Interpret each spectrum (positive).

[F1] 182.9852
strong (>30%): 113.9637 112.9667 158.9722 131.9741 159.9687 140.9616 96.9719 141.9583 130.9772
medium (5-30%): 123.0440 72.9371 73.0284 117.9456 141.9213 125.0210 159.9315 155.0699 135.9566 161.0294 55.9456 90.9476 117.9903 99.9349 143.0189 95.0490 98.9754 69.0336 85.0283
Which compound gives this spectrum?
Reads as inorganic or metal-containing ion. Retention 0.2 min.

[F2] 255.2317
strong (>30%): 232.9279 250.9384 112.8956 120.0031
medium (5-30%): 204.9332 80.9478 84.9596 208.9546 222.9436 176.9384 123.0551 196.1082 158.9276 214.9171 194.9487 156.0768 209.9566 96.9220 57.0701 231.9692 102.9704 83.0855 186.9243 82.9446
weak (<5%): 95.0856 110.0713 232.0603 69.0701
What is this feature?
The ion is C16H31O2+. This scan alone may not settle the call. Some main peaks are unassigned, so the spectrum may be mixed. Retention 0.2 min.

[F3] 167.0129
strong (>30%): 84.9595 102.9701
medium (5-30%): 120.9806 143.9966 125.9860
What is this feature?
Reads as inorganic or metal-containing ion. Retention 0.2 min.

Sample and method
MS platform: Q Exactive
Study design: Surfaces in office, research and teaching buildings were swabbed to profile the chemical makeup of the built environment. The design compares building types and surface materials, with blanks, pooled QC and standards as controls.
Method: C18 positive ESI Q Exactive Plus
Run type: pooled QC
Data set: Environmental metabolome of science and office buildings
